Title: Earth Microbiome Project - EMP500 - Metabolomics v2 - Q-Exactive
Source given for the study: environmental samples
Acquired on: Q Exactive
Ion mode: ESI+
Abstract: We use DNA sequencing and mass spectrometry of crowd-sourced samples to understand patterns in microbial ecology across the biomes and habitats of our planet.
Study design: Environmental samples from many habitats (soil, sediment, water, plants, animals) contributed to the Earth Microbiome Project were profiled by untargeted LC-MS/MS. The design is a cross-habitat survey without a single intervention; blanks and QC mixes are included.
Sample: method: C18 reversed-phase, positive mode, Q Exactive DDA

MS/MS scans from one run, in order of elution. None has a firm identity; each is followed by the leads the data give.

{"spectrum": "S1", "parent_mz": 303.2315, "charge_state": "1+", "rt_s": 454, "mz": [79.0543, 81.0701, 93.0698, 95.0856, 105.0698, 109.1011, 117.0698, 119.0854, 123.1168, 131.0853, 133.1012, 135.1165, 145.1011, 147.1166, 159.1167, 173.1324, 187.1478, 213.1634, 215.1794, 229.1949, 242.1304, 244.1284, 247.1689, 253.1333, 257.1900, 265.1324, 283.1440, 303.2319], "i": [93, 144, 134, 131, 109, 88, 272, 105, 116, 466, 221, 121, 351, 117, 475, 443, 97, 89, 999, 643, 264, 157, 108, 555, 155, 142, 104, 473], "assignment": ["C6H7+", "C6H9+", "C7H9+", "C7H11+", "C8H9+", "C8H13+", "C9H9+", "C9H11+", "C9H15+", "C10H11+", "C10H13+", "C10H15+", "C11H13+", "C11H15+", "C12H15+", "C13H17+", "C14H19+", "C16H21+", "C16H23+", "C17H25+", "", "", "C16H23O2+", "", "C18H25O+", "", "", "precursor"]}
Interpretation: Ion formula probably C20H31O2+.

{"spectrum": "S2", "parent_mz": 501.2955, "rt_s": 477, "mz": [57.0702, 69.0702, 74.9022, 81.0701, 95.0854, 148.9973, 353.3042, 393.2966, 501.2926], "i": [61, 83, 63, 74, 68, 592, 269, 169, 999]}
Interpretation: Ion formula probably C26H43O9+. The selected precursor is its M+2 isotope peak.

{"spectrum": "S3", "parent_mz": 310.3099, "charge_state": "1+", "rt_s": 509, "mz": [57.0703, 71.0860, 86.0601, 100.0752, 112.8449, 261.1152, 310.3102], "i": [122, 106, 288, 49, 70, 56, 999], "assignment": ["C4H9+", "C5H11+", "C4H8NO+", "C5H10NO+", "", "", "precursor"]}
Interpretation: Likely formula C20H39NO ([M+H]+, ion C20H40NO+).

{"spectrum": "S4", "parent_mz": 524.4519, "charge_state": "1+", "rt_s": 520, "mz": [57.0704, 69.0702, 71.0858, 73.0651, 85.1012, 89.0597, 94.8740, 97.1015, 113.0433, 133.0858, 177.1116, 182.7867, 279.0334, 283.1754, 331.9694, 383.9597, 447.7713, 507.4288], "i": [323, 41, 249, 76, 199, 999, 43, 46, 41, 462, 120, 40, 45, 81, 49, 46, 48, 67], "assignment": ["C4H9+", "C5H9+", "C5H11+", "C4H9O+", "C6H13+", "", "", "C7H13+", "", "", "", "", "", "C12H27O7+", "", "", "", ""]}
Interpretation: [M+NH4]+ of C28H58O7; a weak lead is CCCCCCCCCCCCCCCCOCCOCCOCCOCCOCCOCCO or something close to it.
Structure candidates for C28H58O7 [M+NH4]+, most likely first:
  65% CCCCCCCCCCCCCCCCOCCOCCOCCOCCOCCOCCO
  35% not listed

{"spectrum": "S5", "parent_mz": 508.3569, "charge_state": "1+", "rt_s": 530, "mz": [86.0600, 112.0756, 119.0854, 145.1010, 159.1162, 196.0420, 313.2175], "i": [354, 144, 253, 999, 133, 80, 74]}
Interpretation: Small ions: 159.1162 C12H15+, 145.1010 C11H13+, 119.0854 C9H11+, 112.0756 C6H10NO+, 86.0600 C4H8NO+.

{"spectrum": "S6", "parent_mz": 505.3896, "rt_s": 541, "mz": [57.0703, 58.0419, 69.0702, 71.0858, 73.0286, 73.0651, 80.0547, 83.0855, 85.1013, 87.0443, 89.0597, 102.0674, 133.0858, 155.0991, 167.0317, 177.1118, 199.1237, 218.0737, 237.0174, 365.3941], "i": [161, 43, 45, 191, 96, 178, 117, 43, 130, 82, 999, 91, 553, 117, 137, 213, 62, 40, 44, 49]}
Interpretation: Small ions: 133.0858 C6H13O3+, 89.0597 C4H9O2+, 87.0443 C4H7O2+, 85.1013 C6H13+, 73.0651 C4H9O+, 73.0286 C3H5O2+, 71.0858 C5H11+, 57.0703 C4H9+. Commonly read as 133.0858 (polyethylene glycol unit), 89.0597 (polyethylene glycol unit), though other structures fit.

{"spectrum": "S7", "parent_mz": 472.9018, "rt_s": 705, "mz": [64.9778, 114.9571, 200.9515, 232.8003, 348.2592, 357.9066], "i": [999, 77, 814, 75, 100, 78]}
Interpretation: Likely inorganic or metal-containing ion.
